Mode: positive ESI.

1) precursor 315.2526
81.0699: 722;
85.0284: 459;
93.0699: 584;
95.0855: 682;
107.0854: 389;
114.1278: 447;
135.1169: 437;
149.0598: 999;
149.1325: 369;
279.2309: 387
Mass differences fit 2 H2O to 279.2309. Small ions: 114.1278 C7H16N+, 107.0854 C8H11+, 95.0855 C7H11+, 93.0699 C7H9+, 85.0284 C4H5O2+, 81.0699 C6H9+. RT 287 s.

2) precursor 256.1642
70.0654: 999 C4H8N+;
89.0597: 256;
116.0706: 362 C5H10NO2+;
140.0818: 631 C6H10N3O+;
147.0916: 879 C9H11N2+;
192.1133: 377 C10H14N3O+ (loss of C2H8O2);
206.1288: 366 C11H16N3O+ (loss of CH6O2);
224.1395: 254 C11H18N3O2+ (loss of CH4O);
237.1349: 299;
256.1655: 623 C12H22N3O3+ (precursor)
Best ion formula, uncertain: C12H22N3O3+. A better scan would help confirm this. RT 27 s.

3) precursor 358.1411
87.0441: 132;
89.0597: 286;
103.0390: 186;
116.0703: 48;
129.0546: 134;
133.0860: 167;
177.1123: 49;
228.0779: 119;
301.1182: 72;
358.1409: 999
Formula candidates: C16H25NO6P+ (score 0.89, explains 91%). Top candidate: [M+H]+ of C16H24NO6P. Under C16H25NO6P+: main product ions: 228.0779 C10H15NO3P+, 129.0546 C6H9O3+, 116.0703 C5H10NO2+, 103.0390 C4H7O3+, 89.0597 C4H9O2+, 87.0441 C4H7O2+. RT 107 s.

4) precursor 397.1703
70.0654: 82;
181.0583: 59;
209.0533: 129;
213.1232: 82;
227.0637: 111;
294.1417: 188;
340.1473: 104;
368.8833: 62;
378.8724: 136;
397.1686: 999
Small ions: 70.0654 C4H8N+. Commonly read as 70.0654 (proline immonium), though other structures fit. RT 62 s.

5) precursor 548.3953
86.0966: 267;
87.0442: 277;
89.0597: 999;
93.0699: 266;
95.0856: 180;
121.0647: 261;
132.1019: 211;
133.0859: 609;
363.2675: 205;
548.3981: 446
Small ions: 132.1019 C6H14NO2+, 121.0647 C8H9O+, 95.0856 C7H11+, 93.0699 C7H9+, 89.0597 C4H9O2+, 87.0442 C4H7O2+, 86.0966 C5H12N+. Commonly read as 89.0597 (polyethylene glycol unit), 86.0966 (leucine or isoleucine immonium), though other structures fit. RT 286 s.

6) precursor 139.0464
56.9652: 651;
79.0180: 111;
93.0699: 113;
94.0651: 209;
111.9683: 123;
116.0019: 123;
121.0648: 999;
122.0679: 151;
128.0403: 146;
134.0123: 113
Small ions: 94.0651 C6H8N+, 93.0699 C7H9+. RT 90 s.

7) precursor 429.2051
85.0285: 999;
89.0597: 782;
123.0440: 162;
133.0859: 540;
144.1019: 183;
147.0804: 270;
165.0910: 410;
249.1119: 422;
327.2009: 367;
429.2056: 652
Formula candidates: C20H33N2O6S+ (score 0.23, explains 93%). Small ions: 144.1019 C7H14NO2+, 123.0440 C7H7O2+, 89.0597 C4H9O2+, 85.0285 C4H5O2+. Commonly read as 89.0597 (polyethylene glycol unit), though other structures fit. RT 166 s.

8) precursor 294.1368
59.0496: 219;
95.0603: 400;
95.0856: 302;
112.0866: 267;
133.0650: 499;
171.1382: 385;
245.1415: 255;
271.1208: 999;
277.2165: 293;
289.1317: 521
Small ions: 171.1382 C10H19O2+, 112.0866 C5H10N3+, 95.0856 C7H11+, 95.0603 C5H7N2+, 59.0496 C3H7O+. RT 329 s.

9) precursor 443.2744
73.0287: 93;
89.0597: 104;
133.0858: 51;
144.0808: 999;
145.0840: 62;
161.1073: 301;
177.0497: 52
Formula candidates: C22H39N2O7+ (score 0.64, explains 83%). Top candidate: [M+H]+ of C22H38N2O7. Under C22H39N2O7+: fragments: 177.0497 C5H9N2O5+, 161.1073 C10H13N2+, 144.0808 C10H10N+, 89.0597 C4H9O2+, 73.0287 C3H5O2+. RT 96 s.

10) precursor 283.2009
82.0652: 886 C5H8N+;
84.0809: 999 C5H10N+;
89.0597: 509;
130.0863: 311 C6H12NO2+;
133.0859: 204;
154.1225: 102 C9H16NO+;
202.1591: 99 C14H20N+ (loss of CH7NO3);
219.1857: 330 C14H23N2+ (loss of CH2O2 + H2O);
237.1961: 646 C14H25N2O+ (loss of CH2O2);
283.2014: 578 C15H27N2O3+ (precursor)
Likely formula C15H26N2O3 ([M+H]+, ion C15H27N2O3+). A better scan would help confirm this. RT 180 s.

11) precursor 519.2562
71.0493: 90 C4H7O+;
73.0287: 120 C3H5O2+;
80.0547: 69;
81.0700: 172 C6H9+;
87.0440: 190 C4H7O2+;
89.0597: 999 C4H9O2+;
133.0859: 515;
177.1125: 156 C8H17O4+;
188.1025: 73;
519.2485: 478
Best ion formula, uncertain: C26H40NaO9+. RT 245 s.

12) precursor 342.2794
146.0965: 31 C10H12N+;
172.1124: 15 C12H14N+;
190.1227: 51 C12H16NO+;
204.1385: 72 C13H18NO+;
214.1590: 23 C15H20N+;
216.1387: 15 C14H18NO+;
230.1541: 13 C15H20NO+;
258.1852: 141 C17H24NO+ (loss of C6H12);
259.1886: 14;
342.2795: 999 C23H36NO+ (precursor)
Likely formula C23H35NO ([M+H]+, ion C23H36NO+). RT 345 s.

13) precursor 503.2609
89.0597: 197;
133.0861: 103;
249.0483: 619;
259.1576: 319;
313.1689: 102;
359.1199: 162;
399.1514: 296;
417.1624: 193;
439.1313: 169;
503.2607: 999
Small ions: 89.0597 C4H9O2+. Commonly read as 89.0597 (polyethylene glycol unit), though other structures fit. RT 305 s.

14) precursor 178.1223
56.9652: 67;
84.9597: 78;
105.0699: 999 C8H9+ (loss of C3H7NO);
106.0732: 44;
122.0964: 536 C8H12N+ (loss of C3H4O);
178.1226: 104 C11H16NO+ (precursor)
Likely N-Phenethylpropionamide, CCC(=O)NCCc1ccccc1 (C11H15NO, [M+H]+). Likely class: Benzene and substituted derivatives. RT 206 s.
Structure candidates for C11H15NO [M+H]+, most likely first: N-Phenethylpropionamide, CCC(=O)NCCc1ccccc1 (0.74) | other (0.26)

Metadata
Source: Homo sapiens
MS platform: Q Exactive
Study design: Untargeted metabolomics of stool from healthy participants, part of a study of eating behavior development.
Material: stool
Method: C18 RP-UHPLC, Q Exactive, positive mode
Extract: ethanol-water (9:1)
Clinical group: healthy
Project: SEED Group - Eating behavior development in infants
